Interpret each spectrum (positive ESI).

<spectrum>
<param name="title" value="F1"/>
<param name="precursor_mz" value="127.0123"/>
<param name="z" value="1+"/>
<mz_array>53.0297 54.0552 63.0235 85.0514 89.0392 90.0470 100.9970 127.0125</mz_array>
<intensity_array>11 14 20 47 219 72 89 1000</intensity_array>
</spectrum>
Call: Ion formula probably C7H6Cl+. What was isolated is the M+2 isotope of that ion. Eluted at 3.0 min.

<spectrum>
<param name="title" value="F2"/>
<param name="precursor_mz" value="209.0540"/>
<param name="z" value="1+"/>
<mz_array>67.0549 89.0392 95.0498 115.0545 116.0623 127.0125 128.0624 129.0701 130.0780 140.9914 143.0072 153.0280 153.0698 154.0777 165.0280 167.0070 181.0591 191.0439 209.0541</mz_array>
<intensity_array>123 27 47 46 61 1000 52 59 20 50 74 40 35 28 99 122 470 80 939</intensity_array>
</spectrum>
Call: Ion formula C12H12ClO+; adduct and structure open. What was isolated is the M+2 isotope of that ion. Eluted at 3.0 min.

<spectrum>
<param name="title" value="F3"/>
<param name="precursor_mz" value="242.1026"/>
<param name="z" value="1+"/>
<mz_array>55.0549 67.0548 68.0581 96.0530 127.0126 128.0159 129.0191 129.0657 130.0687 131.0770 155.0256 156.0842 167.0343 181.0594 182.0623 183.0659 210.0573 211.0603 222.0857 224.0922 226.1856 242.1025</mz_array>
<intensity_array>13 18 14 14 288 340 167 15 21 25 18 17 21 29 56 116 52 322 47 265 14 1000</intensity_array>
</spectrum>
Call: Mass differences fit H2O to 224.0922, CH5N to 211.0603. By mass alone: 67.0548 C5H7+. Eluted at 3.0 min.

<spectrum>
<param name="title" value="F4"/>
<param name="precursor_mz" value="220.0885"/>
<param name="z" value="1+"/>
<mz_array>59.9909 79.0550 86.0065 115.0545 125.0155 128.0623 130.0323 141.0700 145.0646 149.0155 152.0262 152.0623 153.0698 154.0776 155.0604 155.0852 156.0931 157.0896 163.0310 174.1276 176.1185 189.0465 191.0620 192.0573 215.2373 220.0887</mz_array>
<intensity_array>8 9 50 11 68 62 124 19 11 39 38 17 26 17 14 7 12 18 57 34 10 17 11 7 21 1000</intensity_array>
<annotation>"" "C6H7+" "" "C9H7+" "C7H6Cl+ chlorobenzyl" "C10H8+•" "" "C11H9+ (C2H6ClN lost)" "" "C9H6Cl+ (C4H9N lost)" "C8H7ClN+ (C5H8 lost)" "" "" "C12H10+•" "" "C12H11+ (CH4ClN lost)" "" "C11H11N+•" "C10H8Cl+ (C3H7N lost)" "" "" "C12H10Cl+ (CH5N lost)" "C12H12Cl+ (CH3N lost)" "C11H11ClN+ (C2H4 lost)" "" "precursor"</annotation>
</spectrum>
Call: Likely Ketamine, CNC1(c2ccccc2Cl)CCCCC1=O (C13H16ClNO, [M+H-H2O]+). Eluted at 3.0 min.
Candidates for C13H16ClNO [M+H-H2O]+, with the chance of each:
- 0.76 Ketamine, CNC1(c2ccccc2Cl)CCCCC1=O
- 0.04 1-(2-chlorophenyl)-2-methyliminocyclohexan-1-ol, CN=C1CCCCC1(O)c1ccccc1Cl
- 0.20 other

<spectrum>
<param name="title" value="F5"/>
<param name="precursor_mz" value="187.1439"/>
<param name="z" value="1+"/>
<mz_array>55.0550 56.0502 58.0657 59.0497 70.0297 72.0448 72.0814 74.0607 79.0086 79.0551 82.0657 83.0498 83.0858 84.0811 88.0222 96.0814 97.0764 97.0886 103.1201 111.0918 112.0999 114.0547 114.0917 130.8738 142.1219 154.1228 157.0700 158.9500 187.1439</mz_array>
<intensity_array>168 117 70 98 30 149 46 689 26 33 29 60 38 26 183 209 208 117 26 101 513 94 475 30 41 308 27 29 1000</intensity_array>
<annotation>"C4H7+" "C3H6N+" "C3H8N+" "C3H7O+" "C3H4NO+" "C3H6NO+" "C4H10N+" "C3H8NO+" "" "C6H7+" "C5H8N+" "C5H7O+" "C6H11+" "" "" "C6H10N+ (C3H9NO2 lost)" "C5H9N2+ (C4H10O2 lost)" "" "" "C6H11N2+ (C3H8O2 lost)" "" "C5H8NO2+ (C4H11N lost)" "C6H12NO+ (C3H7NO lost)" "" "C8H16NO+ (CH3NO lost)" "" "" "" "precursor"</annotation>
</spectrum>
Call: C9H19N2O2+; most likely C9H18N2O2 as [M+H]+. No structure assigned. Eluted at 3.2 min.
Candidates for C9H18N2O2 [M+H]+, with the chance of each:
- 0.25 CC1(C)CC(=NO)CC(C)(C)N1O
- 0.11 5-ethyl-3-hydroxy-2,2,4,4-tetramethyl-1-oxidoimidazol-1-ium, CCC1=[N+]([O-])C(C)(C)N(O)C1(C)C
- 0.07 3-hydroxy-2,2,4,4,6-pentamethyl-1-oxido-5H-pyrimidin-1-ium, CC1=[N+]([O-])C(C)(C)N(O)C(C)(C)C1
- 0.05 CC1=[N+]([O-])C(C)C(C)N(O)C1(C)C
- 0.52 other

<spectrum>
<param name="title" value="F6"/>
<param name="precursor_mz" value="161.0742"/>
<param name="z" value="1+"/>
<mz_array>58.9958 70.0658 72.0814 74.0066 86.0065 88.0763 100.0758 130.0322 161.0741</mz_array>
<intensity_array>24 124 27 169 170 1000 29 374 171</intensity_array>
<annotation>"" "C4H8N+ (C2H5NOS lost)" "" "C2H4NS+ (C4H9NO lost)" "C3H4NS+ (C3H9NO lost)" "C4H10NO+ (piece *N1CCOCC1)" "" "C5H8NOS+ (CH5N lost)" "precursor"</annotation>
</spectrum>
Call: Likely N-methylmorpholine-4-carbothioamide, CNC(=S)N1CCOCC1 (C6H12N2OS, [M+H]+). Eluted at 3.3 min.
Candidates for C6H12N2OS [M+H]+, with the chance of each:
- 0.71 N-methylmorpholine-4-carbothioamide, CNC(=S)N1CCOCC1
- 0.29 other

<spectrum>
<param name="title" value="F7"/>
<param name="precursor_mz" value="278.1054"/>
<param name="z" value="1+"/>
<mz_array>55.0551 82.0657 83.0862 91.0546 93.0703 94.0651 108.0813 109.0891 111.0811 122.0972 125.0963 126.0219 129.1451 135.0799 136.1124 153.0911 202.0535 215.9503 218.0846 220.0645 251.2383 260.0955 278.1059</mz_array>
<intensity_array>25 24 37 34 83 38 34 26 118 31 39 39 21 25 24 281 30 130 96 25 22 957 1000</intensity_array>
<annotation>"" "" "" "" "C7H9+" "" "" "" "C7H11O+" "" "C8H13O+" "C2H8NO3S+" "" "" "" "C9H13O2+" "" "" "C9H16NO3S+ (C2H4O2 lost)" "" "" "C11H18NO4S+ (H2O lost)" "precursor"</annotation>
</spectrum>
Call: Ion formula probably C11H20NO5S+. Eluted at 3.3 min.

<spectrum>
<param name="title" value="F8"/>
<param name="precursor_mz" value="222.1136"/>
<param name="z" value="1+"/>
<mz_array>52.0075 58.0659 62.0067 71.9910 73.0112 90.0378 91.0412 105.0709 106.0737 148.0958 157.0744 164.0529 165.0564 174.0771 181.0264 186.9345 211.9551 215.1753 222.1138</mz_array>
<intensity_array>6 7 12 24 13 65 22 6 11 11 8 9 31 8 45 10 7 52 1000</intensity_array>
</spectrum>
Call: Ion formula C12H17N2S+; adduct and structure open. What was isolated is the M+1 isotope of that ion. Eluted at 3.6 min.

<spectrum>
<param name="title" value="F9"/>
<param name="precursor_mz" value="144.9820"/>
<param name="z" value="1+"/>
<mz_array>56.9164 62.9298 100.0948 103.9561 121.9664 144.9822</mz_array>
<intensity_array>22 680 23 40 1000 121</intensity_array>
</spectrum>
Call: Likely inorganic or metal-containing ion. Eluted at 4.4 min.

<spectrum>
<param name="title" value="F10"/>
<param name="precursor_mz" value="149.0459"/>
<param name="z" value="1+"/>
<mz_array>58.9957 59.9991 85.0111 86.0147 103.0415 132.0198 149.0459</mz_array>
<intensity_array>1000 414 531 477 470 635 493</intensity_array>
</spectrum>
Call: Ion formula C5H10NO2S+; adduct and structure open. What was isolated is the M+1 isotope of that ion. Eluted at 4.7 min.

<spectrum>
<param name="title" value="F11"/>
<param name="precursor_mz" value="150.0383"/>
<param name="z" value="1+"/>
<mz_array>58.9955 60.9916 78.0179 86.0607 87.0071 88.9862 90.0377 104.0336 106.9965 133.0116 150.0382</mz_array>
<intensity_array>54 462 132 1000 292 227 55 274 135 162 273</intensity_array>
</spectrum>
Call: Mass differences fit NH3 to 133.0116, CH2O2 to 104.0336. Eluted at 4.8 min.

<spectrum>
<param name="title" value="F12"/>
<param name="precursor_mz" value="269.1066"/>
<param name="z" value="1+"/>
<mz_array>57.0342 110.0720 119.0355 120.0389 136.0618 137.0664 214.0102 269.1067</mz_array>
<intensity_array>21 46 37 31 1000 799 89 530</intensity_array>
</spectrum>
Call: Ion formula C10H14N5O4+; adduct and structure open. What was isolated is the M+1 isotope of that ion. Eluted at 5.6 min.

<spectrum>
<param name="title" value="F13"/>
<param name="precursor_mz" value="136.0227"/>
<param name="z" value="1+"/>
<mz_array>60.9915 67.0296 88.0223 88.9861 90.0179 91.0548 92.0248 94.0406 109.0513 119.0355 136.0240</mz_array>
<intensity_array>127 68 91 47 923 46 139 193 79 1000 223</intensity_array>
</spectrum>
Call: Mass differences fit CH2O2 to 90.0179. The spectrum may be mixed. Eluted at 5.9 min.

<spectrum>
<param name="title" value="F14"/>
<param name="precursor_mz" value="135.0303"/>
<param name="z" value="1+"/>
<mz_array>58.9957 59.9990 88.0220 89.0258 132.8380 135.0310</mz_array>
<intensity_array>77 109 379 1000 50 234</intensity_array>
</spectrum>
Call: Mass differences fit CH2O2 to 89.0258, C2H5NO2 to 59.9990. Eluted at 5.9 min.

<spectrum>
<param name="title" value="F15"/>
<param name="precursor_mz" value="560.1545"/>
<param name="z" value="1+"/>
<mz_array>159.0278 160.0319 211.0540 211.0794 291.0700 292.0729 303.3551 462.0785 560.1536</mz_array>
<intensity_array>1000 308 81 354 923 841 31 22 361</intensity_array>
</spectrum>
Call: Ion formula C20H24N8NaO10+; adduct and structure open. What was isolated is the M+1 isotope of that ion. Eluted at 7.5 min.

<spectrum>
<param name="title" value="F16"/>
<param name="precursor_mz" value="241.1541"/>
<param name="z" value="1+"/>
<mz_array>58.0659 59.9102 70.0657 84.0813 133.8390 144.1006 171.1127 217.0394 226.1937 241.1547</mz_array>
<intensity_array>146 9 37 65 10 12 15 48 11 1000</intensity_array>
<annotation>"C3H8N+" "" "C4H8N+" "C5H10N+" "" "" "C8H15N2O2+ (C4H6O lost)" "" "" "precursor"</annotation>
</spectrum>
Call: Ion formula C12H21N2O3+; adduct and structure open. Eluted at 7.8 min.
Candidates, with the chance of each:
- 0.30 N,N-dimethyl-prolyl-proline, C[N+]1(C)CCCC1C(=O)N1CCCC1C(=O)O as [M]+
- 0.03 CN(C)CC1(C(=O)N2CCCC2C(=O)O)CC1 as [M+H]+ (in silico)
- 0.03 CN(C)CCC=CC(=O)N1CCCC1C(=O)O as [M+H]+ (in silico)
- 0.64 other

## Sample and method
Organism: Mus musculus
Mass spectrometer: Thermo Q Exactive HF hybrid Orbitrap
Study design: Neonatal mice were made hyperglycemic with streptozotocin to model phase I retinopathy of prematurity, and retinas at postnatal day 10 were compared with vehicle-injected controls. The study asks how hyperglycemia changes retinal amino acid and metabolite profiles.
Extract: 80% methanol
Material: Retina
Treatment: streptozotocin 50 mg/kg/day i.p. P1-P9
Time: postnatal day 10
Method: HILIC; SeQuant ZIC-pHILIC (150 x 2.1mm, 5um)
Health: hyperglycemia-associated retinopathy (phase I ROP model)
Strain: C57BL/6J
Dataset: Postnatal hyperglycemia alters amino acid profile in retinas
Accession: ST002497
